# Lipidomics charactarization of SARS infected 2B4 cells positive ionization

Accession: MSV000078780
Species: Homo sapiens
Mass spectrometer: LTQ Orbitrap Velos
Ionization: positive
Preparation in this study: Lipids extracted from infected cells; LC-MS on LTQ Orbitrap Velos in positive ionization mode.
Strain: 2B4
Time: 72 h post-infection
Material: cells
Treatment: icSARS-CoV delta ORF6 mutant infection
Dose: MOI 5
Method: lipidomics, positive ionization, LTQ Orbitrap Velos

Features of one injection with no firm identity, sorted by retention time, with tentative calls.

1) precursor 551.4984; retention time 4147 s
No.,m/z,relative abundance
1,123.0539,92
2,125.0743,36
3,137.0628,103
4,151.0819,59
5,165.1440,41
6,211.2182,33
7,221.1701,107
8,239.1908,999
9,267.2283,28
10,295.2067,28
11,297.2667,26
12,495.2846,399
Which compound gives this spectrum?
Ion formula C35H67O4+; adduct and structure open. This scan alone may not settle the call.

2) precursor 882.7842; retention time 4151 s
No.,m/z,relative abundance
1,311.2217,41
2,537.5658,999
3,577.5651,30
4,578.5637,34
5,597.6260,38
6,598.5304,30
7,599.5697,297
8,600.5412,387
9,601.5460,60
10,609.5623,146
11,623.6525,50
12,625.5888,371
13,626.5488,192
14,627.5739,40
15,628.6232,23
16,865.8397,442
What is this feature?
Ion formula probably C57H104NO5+. This scan alone may not settle the call.

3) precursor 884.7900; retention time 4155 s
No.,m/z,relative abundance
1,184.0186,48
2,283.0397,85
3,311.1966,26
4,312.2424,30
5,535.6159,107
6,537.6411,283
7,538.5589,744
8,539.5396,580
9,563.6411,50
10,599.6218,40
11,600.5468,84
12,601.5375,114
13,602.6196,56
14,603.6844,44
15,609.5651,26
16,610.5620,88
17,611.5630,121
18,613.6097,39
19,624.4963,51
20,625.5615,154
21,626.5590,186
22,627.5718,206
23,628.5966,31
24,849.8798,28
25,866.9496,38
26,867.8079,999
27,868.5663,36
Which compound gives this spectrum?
Ion formula probably C57H104NO5+. The selected precursor is its M+2 isotope peak.

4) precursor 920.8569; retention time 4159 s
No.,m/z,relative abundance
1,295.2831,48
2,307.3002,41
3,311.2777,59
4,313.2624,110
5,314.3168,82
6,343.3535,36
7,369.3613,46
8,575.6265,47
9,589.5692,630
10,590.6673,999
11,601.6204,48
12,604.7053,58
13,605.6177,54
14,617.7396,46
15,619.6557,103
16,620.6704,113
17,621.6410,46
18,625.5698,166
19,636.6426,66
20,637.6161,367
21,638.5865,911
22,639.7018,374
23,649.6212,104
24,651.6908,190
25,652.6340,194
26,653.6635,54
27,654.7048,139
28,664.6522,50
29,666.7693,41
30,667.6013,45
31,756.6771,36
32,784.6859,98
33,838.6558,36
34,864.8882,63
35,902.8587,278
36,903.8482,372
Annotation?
Ion formula probably C58H114NO6+.

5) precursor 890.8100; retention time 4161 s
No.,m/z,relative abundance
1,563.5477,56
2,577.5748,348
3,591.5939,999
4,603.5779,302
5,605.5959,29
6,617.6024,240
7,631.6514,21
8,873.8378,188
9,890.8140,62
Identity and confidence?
Ion formula probably C56H108NO6+. This scan alone may not settle the call.

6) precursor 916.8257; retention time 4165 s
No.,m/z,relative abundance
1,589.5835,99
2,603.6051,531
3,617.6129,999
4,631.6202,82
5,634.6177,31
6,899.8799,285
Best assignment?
Ion formula C58H110NO6+; adduct and structure open.

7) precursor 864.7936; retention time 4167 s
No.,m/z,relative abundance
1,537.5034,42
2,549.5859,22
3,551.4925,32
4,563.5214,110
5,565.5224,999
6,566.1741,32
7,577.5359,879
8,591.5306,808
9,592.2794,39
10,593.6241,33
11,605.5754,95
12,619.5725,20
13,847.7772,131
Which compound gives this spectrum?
Ion formula C54H106NO6+; adduct and structure open.

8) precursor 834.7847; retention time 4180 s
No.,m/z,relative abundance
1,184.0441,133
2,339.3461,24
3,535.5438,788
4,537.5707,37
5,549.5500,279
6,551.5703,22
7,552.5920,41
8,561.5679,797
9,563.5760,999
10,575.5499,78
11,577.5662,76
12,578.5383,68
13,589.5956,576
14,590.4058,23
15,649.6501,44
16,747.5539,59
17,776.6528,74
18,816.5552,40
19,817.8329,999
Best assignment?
Ion formula probably C53H104NO5+. This scan alone may not settle the call.

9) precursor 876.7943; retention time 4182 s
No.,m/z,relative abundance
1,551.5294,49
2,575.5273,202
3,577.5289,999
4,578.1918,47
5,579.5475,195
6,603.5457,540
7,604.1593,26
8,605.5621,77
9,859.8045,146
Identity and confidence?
Ion formula C55H106NO6+; adduct and structure open. This scan alone may not settle the call.

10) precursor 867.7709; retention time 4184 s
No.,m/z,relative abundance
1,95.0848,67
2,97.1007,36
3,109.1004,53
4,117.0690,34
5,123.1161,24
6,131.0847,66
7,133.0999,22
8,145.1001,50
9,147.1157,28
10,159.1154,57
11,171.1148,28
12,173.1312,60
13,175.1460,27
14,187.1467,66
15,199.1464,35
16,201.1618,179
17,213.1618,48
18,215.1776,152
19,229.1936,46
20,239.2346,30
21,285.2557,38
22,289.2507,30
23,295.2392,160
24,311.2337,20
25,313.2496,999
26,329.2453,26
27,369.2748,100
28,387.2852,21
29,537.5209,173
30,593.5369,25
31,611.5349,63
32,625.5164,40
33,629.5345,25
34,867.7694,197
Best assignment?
C57H103O5+; most likely C57H102O5 as [M+H]+. No structure assigned. This scan alone may not settle the call.
Assigned peaks: m/z 95.0848 C7H11+; m/z 109.1004 C8H13+; m/z 131.0847 C10H11+; m/z 145.1001 C11H13+; m/z 159.1154 C12H15+; m/z 173.1312 C13H17+; m/z 187.1467 C14H19+; m/z 201.1618 C15H21+; m/z 213.1618 C16H21+; m/z 215.1776 C16H23+; m/z 229.1936 C17H25+; m/z 295.2392 C22H31+; m/z 313.2496 C22H33O+; m/z 369.2748 C25H37O2+; m/z 537.5209 C35H69O3+; m/z 611.5349 C41H71O3+; m/z 625.5164 C41H69O4+; m/z 867.7694 C57H103O5+ (precursor)

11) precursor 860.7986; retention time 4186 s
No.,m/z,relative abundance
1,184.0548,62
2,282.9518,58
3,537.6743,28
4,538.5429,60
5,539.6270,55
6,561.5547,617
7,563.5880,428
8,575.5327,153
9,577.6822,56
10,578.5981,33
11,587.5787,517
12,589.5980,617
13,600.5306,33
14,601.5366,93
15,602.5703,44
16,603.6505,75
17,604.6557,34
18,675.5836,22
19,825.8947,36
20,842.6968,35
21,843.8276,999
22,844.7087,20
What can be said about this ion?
Ion formula probably C55H106NO5+. This scan alone may not settle the call.

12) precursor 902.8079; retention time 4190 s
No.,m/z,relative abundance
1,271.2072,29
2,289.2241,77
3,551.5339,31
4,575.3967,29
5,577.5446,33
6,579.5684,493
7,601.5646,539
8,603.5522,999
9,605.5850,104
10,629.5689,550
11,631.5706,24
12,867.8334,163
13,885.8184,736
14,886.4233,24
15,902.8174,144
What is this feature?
Ion formula C57H108NO6+; adduct and structure open. Class: Glycerolipids. This scan alone may not settle the call.
Assigned peaks: m/z 579.5684 C38H75O3+; m/z 603.5522 C36H75O6+; m/z 902.8174 C57H108NO6+ (precursor)

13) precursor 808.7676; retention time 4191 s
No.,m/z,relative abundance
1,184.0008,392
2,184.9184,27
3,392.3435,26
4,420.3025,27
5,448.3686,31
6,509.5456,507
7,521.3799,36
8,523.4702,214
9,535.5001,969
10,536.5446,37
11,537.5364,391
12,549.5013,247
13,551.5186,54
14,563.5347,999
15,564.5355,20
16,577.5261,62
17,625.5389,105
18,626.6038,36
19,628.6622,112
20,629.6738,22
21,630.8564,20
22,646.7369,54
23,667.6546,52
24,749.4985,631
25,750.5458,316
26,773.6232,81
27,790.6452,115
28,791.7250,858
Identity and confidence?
Ion formula probably C51H102NO5+.

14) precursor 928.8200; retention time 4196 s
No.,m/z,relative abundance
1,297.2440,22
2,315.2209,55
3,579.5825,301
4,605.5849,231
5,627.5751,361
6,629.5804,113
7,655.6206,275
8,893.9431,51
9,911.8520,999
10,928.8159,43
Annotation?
Ion formula probably C57H111NNaO6+. This ion alone may not settle the call.

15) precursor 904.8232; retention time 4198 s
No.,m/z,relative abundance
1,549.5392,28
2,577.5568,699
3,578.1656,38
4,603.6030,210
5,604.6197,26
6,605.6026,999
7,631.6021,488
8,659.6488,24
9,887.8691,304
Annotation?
Ion formula probably C57H110NO6+. This scan alone may not settle the call.

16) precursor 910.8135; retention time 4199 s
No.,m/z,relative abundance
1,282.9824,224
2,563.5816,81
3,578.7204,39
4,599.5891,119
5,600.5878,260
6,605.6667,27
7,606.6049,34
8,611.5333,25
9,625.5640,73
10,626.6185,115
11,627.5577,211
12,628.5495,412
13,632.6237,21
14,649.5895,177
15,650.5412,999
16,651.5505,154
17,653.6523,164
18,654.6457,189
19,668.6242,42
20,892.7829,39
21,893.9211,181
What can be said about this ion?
Ion formula probably C59H108NO5+. This scan alone may not settle the call.
